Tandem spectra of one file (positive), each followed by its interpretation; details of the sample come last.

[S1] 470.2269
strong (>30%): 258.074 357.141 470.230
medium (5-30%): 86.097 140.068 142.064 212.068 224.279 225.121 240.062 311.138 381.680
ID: Tentative composition C23H33N3NaO6+. This ion alone may not settle the call. Eluted at 4.3 min.

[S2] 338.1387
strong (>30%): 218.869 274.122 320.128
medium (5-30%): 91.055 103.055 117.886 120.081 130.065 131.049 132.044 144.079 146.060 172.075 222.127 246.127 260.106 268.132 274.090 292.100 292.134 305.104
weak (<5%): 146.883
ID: Composition C20H20NO4+; not identified further. Eluted at 4.4 min.

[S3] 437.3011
strong (>30%): 56.050 [C3H6N+] 164.107 [C10H14NO+] 182.117 [C10H16NO2+] 204.175 [C14H22N+] 218.835 267.207 [C15H27N2O2+]
medium (5-30%): 55.055 [C4H7+] 81.071 [C6H9+] 82.066 [C5H8N+] 83.086 [C6H11+] 84.081 [C5H10N+] 97.102 [C7H13+] 125.096 [C8H13O+] 136.112 [C9H14N+] 154.123 [C9H16NO+] 181.097 [C9H13N2O2+] 219.149 [C13H19N2O+] 220.206 [C15H26N+] 237.159 238.216 276.196 [C17H26NO2+] 339.227
ID: Tentative composition C24H41N2O5+. Eluted at 4.4 min.

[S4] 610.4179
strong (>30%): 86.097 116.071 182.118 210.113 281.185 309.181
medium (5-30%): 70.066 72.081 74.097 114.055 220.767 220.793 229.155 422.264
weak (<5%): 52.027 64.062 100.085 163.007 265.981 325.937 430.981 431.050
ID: Fragments with one fitting formula: 116.071 C5H10NO2+, 114.055 C5H8NO2+, 86.097 C5H12N+, 74.097 C4H12N+, 72.081 C4H10N+, 70.066 C4H8N+. Eluted at 4.5 min.

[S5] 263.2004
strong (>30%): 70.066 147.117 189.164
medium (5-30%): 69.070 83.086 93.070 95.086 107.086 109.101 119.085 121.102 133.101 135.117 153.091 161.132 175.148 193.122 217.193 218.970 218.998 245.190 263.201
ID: Fragments with one fitting formula: 147.117 C11H15+, 135.117 C10H15+, 133.101 C10H13+, 121.102 C9H13+, 119.085 C9H11+, 109.101 C8H13+, 107.086 C8H11+, 95.086 C7H11+, 93.070 C7H9+, 83.086 C6H11+, 70.066 C4H8N+, 69.070 C5H9+. Eluted at 4.5 min.

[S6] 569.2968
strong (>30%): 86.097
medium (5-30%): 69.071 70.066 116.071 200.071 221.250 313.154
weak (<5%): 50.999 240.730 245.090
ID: Fragments with one fitting formula: 116.071 C5H10NO2+, 86.097 C5H12N+, 70.066 C4H8N+. Eluted at 4.9 min.

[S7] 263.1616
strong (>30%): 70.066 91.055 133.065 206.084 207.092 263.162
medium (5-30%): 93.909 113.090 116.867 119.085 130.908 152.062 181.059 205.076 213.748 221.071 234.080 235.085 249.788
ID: Fragments with one fitting formula: 70.066 C4H8N+. Eluted at 4.9 min.

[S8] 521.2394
strong (>30%): 263.081 [C16H11N2O2+] 281.092 [C16H13N2O3+] 309.087 [C17H13N2O4+] 362.150
medium (5-30%): 219.760 376.164
weak (<5%): 113.840 206.081 344.138 362.201 390.146 492.012 508.194
ID: Ion C28H33N4O6+, likely [M+H]+ of C28H32N4O6; structure open. Eluted at 5.0 min.

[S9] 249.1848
strong (>30%): 91.055 [C7H7+] 119.086 [C9H11+] 133.101 [C10H13+] 147.117 [C11H15+] 203.179 [C15H23+]
medium (5-30%): 67.055 [C5H7+] 69.070 [C5H9+] 71.086 [C5H11+] 81.070 [C6H9+] 93.070 [C7H9+] 95.086 [C7H11+] 105.070 [C8H9+] 107.085 [C8H11+] 121.101 [C9H13+] 123.117 [C9H15+] 161.133 [C12H17+] 179.106 [C11H15O2+] 203.143 [C14H19O+] 224.263 231.137 231.174 249.184 [C16H25O2+ precursor]
ID: Ion C16H25O2+, likely [M+H]+ of C16H24O2; structure open. Eluted at 5.0 min.

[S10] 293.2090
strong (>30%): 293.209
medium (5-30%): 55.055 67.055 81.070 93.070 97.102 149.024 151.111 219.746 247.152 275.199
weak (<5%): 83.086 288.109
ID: Losses from the precursor: H2O to 275.199. Fragments with one fitting formula: 93.070 C7H9+, 83.086 C6H11+, 81.070 C6H9+. Eluted at 5.0 min.

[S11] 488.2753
strong (>30%): 70.066 [C4H8N+] 116.071 [C5H10NO2+] 120.081 [C8H10N+]
medium (5-30%): 74.097 [C4H12N+] 86.097 [C5H12N+] 220.782 229.159 [C16H21O+]
weak (<5%): 58.062 123.926 152.989 206.135
ID: Composition C26H38N3O6+; not identified further. This scan alone may not settle the call. Eluted at 5.0 min.

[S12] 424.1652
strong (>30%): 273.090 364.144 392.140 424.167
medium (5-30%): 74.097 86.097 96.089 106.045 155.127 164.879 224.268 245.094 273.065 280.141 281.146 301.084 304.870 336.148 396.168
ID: Losses from the precursor: CH4O to 392.140, C2H4O2 to 364.144. Fragments with one fitting formula: 86.097 C5H12N+, 74.097 C4H12N+. Eluted at 5.1 min.

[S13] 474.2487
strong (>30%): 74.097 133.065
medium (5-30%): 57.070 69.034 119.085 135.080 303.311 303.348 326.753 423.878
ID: Ranked ion formulas (unconfirmed): C26H36NO7+ 0.79. Assuming C26H36NO7+: main product ions: 135.080 C9H11O+, 133.065 C9H9O+, 119.085 C9H11+, 74.097 C4H12N+, 69.034 C4H5O+, 57.070 C4H9+. Eluted at 5.4 min.

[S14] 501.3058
strong (>30%): 69.070 [C5H9+] 113.060 [C6H9O2+] 121.101 [C9H13+] 163.112 [C11H15O+] 209.117 [C12H17O3+] 218.233
medium (5-30%): 81.034 [C5H5O+] 81.070 [C6H9+] 95.086 [C7H11+] 97.065 [C6H9O+] 97.102 [C7H13+] 107.086 [C8H11+] 111.044 [C6H7O2+] 123.081 [C8H11O+] 125.096 [C8H13O+] 135.080 [C9H11O+] 135.117 [C10H15+] 153.091 [C9H13O2+] 161.132 [C12H17+] 167.106 [C10H15O2+] 179.143 [C12H19O+] 191.106 [C12H15O2+]
ID: Ion C26H45O9+, likely [M+H]+ of C26H44O9; structure open. Eluted at 5.5 min.

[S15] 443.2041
strong (>30%): 119.086 [C9H11+] 149.021 [C6H6NaO3+] 335.163 [C20H24NaO3+] 383.183 [C21H28NaO5+] 443.201 [C23H32NaO7+ precursor]
medium (5-30%): 74.097 122.031 133.065 [C9H9O+] 217.158 303.330 312.990 366.652
ID: Ion C23H32NaO7+, likely [M+Na]+ of C23H32O7; structure open. Eluted at 5.5 min.

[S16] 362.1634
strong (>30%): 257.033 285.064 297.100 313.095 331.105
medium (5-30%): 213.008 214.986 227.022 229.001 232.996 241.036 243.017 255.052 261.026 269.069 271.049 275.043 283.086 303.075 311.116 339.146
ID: Reads as metal adduct ion. Eluted at 5.6 min.

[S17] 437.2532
strong (>30%): 69.070 [C5H9+] 81.034 [C5H5O+] 95.050 [C6H7O+] 151.112 [C10H15O+] 209.117 [C12H17O3+]
medium (5-30%): 53.039 [C4H5+] 67.055 [C5H7+] 79.054 [C6H7+] 81.071 [C6H9+] 83.050 [C5H7O+] 93.070 [C7H9+] 105.070 [C8H9+] 107.086 [C8H11+] 109.065 [C7H9O+] 109.102 [C8H13+] 111.044 [C6H7O2+] 113.060 [C6H9O2+] 121.102 [C9H13+] 133.101 [C10H13+] 135.081 [C9H11O+] 163.112 [C11H15O+] 303.328
ID: Ion C24H37O7+, likely [M+H]+ of C24H36O7; structure open. Eluted at 5.7 min.
Possible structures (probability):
0.11 CCCCCC=CC=CC(=O)OC1C(C)OC2(C)C(OC(C)=O)C(C)C(=O)OC2C1C as [M+H]+ (in silico)
0.05 Botcinin b, CCCCCCC(O)C=CC(=O)OC1C(C)OC2(C)C(OC(C)=O)C(C)C(=O)OC2C1C as [M+H-H2O]+
0.84 other

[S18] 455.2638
strong (>30%): 69.070 [C5H9+] 97.065 [C6H9O+] 121.102 [C9H13+] 163.112 [C11H15O+] 209.117 [C12H17O3+]
medium (5-30%): 67.055 [C5H7+] 69.034 [C4H5O+] 79.055 [C6H7+] 81.070 [C6H9+] 105.070 [C8H9+] 107.086 [C8H11+] 109.101 [C8H13+] 111.044 [C6H7O2+] 113.060 [C6H9O2+] 123.080 [C8H11O+] 125.096 [C8H13O+] 133.101 [C10H13+] 135.080 [C9H11O+] 151.111 [C10H15O+] 153.091 [C9H13O2+] 169.123 [C10H17O2+] 303.313
ID: Ion C24H39O8+, likely [M+H]+ of C24H38O8; structure open. Eluted at 5.7 min.
Possible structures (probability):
0.07 Botcinin b, CCCCCCC(O)C=CC(=O)OC1C(C)OC2(C)C(OC(C)=O)C(C)C(=O)OC2C1C as [M+H]+
0.06 CCCCCCC(O)C=CC(=O)OC1C(C)C(O)C2(C)OC1(C)C1(C)OC(=O)C(C)C2O1 as [M+H]+
0.04 3-O-acetylhomobotcinolide, CCCCCCC(O)C=CC(=O)OC1C(C)OC(=O)C(C)C(OC(C)=O)C(C)(O)C(O)C1C as [M+H-H2O]+
0.83 other

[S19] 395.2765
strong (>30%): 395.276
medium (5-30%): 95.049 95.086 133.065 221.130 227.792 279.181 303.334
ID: Fragments with one fitting formula: 95.086 C7H11+, 95.049 C6H7O+. Eluted at 5.8 min.

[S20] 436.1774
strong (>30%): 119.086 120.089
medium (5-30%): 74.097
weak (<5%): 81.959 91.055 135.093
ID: Fragments with one fitting formula: 119.086 C9H11+, 74.097 C4H12N+. Eluted at 5.8 min.

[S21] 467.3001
strong (>30%): 109.065 [C7H9O+] 111.081 [C7H11O+] 123.081 [C8H11O+] 181.086 [C10H13O3+] 195.102 [C11H15O3+] 218.080
medium (5-30%): 69.071 [C5H9+] 97.065 [C6H9O+] 107.086 [C8H11+] 109.101 [C8H13+] 121.101 [C9H13+] 125.060 [C7H9O2+] 125.096 [C8H13O+] 135.081 [C9H11O+] 137.096 [C9H13O+] 153.091 [C9H13O2+] 163.112 [C11H15O+] 167.106 [C10H15O2+] 177.091 [C11H13O2+] 205.122 [C13H17O2+] 209.117 [C12H17O3+] 251.128 [C14H19O4+]
ID: Ion C26H43O7+, likely [M+H]+ of C26H42O7; structure open. Eluted at 5.9 min.

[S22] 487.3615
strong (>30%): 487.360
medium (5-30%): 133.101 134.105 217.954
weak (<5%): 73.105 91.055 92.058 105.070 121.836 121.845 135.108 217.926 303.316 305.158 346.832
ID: Tentative composition C25H52NaO7+. This ion alone may not settle the call. Eluted at 6.0 min.

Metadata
The study covers: Botrytis cinerea, Bacillus subtilis
Acquired on: Q Exactive HF
Study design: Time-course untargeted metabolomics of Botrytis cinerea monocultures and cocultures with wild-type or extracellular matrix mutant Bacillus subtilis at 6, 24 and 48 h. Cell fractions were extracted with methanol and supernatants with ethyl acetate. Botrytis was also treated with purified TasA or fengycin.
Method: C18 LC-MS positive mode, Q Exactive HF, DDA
Study: Botrytis-Bacillus - Interaction
Repository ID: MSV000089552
